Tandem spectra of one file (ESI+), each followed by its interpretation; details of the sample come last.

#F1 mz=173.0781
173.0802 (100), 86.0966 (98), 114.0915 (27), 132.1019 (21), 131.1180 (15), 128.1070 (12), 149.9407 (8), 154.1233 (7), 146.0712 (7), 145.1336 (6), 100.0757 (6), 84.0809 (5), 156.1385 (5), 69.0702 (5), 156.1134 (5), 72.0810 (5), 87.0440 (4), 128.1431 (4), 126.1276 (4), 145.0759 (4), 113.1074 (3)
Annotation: By mass alone: 100.0757 C5H10NO+. RT = 2.6 min

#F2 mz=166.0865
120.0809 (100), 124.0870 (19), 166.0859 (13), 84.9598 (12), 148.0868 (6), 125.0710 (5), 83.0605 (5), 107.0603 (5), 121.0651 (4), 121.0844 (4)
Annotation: Tentatively Phenylalanine, NC(Cc1ccccc1)C(=O)O or a related isomer (C9H11NO2, [M+H]+). Likely class: Carboxylic acids and derivatives. (p = 0.67). RT = 2.6 min.
Candidates for C9H11NO2 [M+H]+, with the chance of each: Phenylalanine, NC(Cc1ccccc1)C(=O)O, p=44% | other, p=56%
Fragment ions: 166.0859 C9H12NO2+ (precursor) | 120.0809 C8H10N+ loss of CH2O2

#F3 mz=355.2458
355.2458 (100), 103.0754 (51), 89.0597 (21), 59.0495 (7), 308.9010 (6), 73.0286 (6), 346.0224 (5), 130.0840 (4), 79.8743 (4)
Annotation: By mass alone: 103.0754 C5H11O2+, 89.0597 C4H9O2+, 73.0286 C3H5O2+, 59.0495 C3H7O+. Commonly read as 89.0597 (polyethylene glycol unit), though other structures fit. Tentative formulas, best first: C20H35O5+ (66% of fragment height). RT = 2.6 min

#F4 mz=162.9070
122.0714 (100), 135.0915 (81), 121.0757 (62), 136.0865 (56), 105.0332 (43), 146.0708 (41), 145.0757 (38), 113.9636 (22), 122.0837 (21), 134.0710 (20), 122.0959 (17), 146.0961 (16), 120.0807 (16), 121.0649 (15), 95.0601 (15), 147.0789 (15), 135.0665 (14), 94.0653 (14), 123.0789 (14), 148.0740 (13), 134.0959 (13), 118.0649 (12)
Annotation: Reads as inorganic or metal-containing ion. A better scan would help confirm this. (p = 0.72). RT = 2.6 min

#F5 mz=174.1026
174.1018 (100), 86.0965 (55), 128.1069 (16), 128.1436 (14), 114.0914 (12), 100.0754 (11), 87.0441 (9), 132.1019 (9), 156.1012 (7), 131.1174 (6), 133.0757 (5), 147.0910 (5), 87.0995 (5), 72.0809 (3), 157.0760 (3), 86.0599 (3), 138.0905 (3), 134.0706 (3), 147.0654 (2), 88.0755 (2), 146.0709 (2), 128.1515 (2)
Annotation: Tentative composition C10H12N3+. This spectrum alone may not be enough to confirm it. RT = 2.7 min

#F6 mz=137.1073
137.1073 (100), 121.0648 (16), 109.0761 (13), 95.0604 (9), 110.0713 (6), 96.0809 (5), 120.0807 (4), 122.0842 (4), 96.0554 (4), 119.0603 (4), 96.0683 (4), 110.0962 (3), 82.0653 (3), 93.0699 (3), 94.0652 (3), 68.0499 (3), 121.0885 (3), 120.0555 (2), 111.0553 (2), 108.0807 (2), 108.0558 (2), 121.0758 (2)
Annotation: C8H13N2+; most likely C8H12N2 as [M+H]+. No structure assigned. (p = 0.76). RT = 2.7 min.
Fragment ions: 137.1073 C8H13N2+ (precursor) | 122.0842 C7H10N2+• | 121.0885 C8H11N+• | 121.0758 C7H9N2+ loss of CH4 | 120.0807 C8H10N+ loss of NH3 | 110.0962 C7H12N+ loss of HCN | 109.0761 C6H9N2+ loss of C2H4 | 108.0807 C7H10N+ loss of CH3N | 96.0809 C6H10N+ loss of C2H3N | 95.0604 C5H7N2+ loss of C3H6 | 94.0652 C6H8N+ loss of C2H5N | 93.0699 C7H9+ loss of CH4N2 | 82.0653 C5H8N+ loss of C3H5N | 68.0499 C4H6N+ loss of C4H7N

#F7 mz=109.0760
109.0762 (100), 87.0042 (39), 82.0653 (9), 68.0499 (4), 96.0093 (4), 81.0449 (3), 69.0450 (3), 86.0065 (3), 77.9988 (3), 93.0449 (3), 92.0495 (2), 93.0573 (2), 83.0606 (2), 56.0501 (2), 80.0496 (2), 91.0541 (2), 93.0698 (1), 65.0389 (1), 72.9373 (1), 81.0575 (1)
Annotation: C6H9N2+; most likely C6H8N2 as [M+H]+. No structure assigned. RT = 2.7 min

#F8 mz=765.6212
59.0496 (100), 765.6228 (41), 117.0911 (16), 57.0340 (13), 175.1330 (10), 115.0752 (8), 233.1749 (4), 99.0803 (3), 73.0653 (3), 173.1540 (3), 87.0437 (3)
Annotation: [M+Na]+ of C44H86O8; probably CCCCCCCCCCCCCCCCCC(=O)OCCOCCOCCOCCOCCOC(=O)CCCCCCCCCCCCCCC or a near isomer. This ion alone may not settle the call. (p = 0.73). RT = 2.7 min.
Fragment ions: 765.6228 C44H86NaO8+ (precursor) | 175.1330 C9H19O3+ | 117.0911 C6H13O2+ | 115.0752 C6H11O2+ | 59.0496 C3H7O+ | 57.0340 C3H5O+

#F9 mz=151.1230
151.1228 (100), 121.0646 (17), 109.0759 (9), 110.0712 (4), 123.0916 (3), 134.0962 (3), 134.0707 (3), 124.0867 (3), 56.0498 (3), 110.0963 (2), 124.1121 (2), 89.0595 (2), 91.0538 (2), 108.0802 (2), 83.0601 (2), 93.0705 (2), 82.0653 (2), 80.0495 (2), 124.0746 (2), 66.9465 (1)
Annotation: Tentative composition C9H15N2+. (p = 0.65). RT = 2.7 min.
Fragment ions: 151.1228 C9H15N2+ (precursor) | 134.0962 C9H12N+ loss of NH3 | 124.1121 C8H14N+ loss of HCN | 123.0916 C7H11N2+ loss of C2H4 | 110.0963 C7H12N+ loss of C2H3N | 109.0759 C6H9N2+ loss of C3H6 | 108.0802 C7H10N+ loss of C2H5N | 93.0705 C7H9+ loss of C2H6N2 | 91.0538 C7H7+ loss of C2H8N2 | 83.0601 C4H7N2+ loss of C5H8 | 82.0653 C5H8N+ loss of C4H7N | 80.0495 C5H6N+ loss of C4H9N | 56.0498 C3H6N+ loss of C6H9N

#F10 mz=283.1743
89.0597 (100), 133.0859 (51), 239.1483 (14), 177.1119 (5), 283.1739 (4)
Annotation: Likely Hexaethylene glycol, OCCOCCOCCOCCOCCOCCO (C12H26O7, [M+H]+). (p = 0.82). RT = 2.7 min.
Candidates for C12H26O7 [M+H]+, with the chance of each: Hexaethylene glycol, OCCOCCOCCOCCOCCOCCO, p=82% | other, p=18%
Fragment ions: 283.1739 C12H27O7+ (precursor) | 239.1483 C10H23O6+ loss of C2H4O | 177.1119 C8H17O4+ (piece *CCOCCOCCOCCO) | 133.0859 C6H13O3+ (piece *CCOCCOCCO) | 89.0597 C4H9O2+ (piece *CCOCCO)

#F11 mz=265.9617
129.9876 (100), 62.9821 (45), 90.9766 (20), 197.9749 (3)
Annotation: Reads as inorganic or metal-containing ion. (p = 0.80). RT = 2.8 min

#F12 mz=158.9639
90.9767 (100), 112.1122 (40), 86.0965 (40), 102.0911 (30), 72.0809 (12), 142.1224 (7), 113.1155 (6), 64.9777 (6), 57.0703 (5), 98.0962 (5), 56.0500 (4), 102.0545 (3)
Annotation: Not annotated. RT = 2.8 min

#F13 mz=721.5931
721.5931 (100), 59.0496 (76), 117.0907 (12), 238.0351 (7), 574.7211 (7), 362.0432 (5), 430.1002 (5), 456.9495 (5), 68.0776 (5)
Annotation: [M+Na]+ of C42H82O7; probably CCCCCCCCCCCCCCCCCC(=O)OCCOCCOCCOCCOC(=O)CCCCCCCCCCCCCCC or a near isomer. This ion alone may not settle the call. (p = 0.74). RT = 2.9 min.
Fragment ions: 721.5931 C42H82NaO7+ (precursor) | 117.0907 C6H13O2+ | 59.0496 C3H7O+

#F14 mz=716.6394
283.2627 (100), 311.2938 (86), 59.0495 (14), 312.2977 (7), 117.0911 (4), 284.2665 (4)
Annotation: Tentatively CCCCCCCCCCCCCCCCCC(=O)OCCOCCOCCOCCOC(=O)CCCCCCCCCCCCCCC or a related isomer (C42H82O7, [M+NH4]+). (p = 0.52). RT = 3.0 min.
Candidates for C42H82O7 [M+NH4]+, with the chance of each: CCCCCCCCCCCCCCCCCC(=O)OCCOCCOCCOCCOC(=O)CCCCCCCCCCCCCCC, p=46% | other, p=54%
Fragment ions: 311.2938 C20H39O2+ | 283.2627 C18H35O2+ | 59.0495 C3H7O+

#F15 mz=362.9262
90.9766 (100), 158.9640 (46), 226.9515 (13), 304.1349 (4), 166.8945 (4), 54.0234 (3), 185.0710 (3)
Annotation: Reads as salt cluster ion (C5H5O10Na6+). (p = 0.94). RT = 3.0 min

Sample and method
Acquired on: Q Exactive
Study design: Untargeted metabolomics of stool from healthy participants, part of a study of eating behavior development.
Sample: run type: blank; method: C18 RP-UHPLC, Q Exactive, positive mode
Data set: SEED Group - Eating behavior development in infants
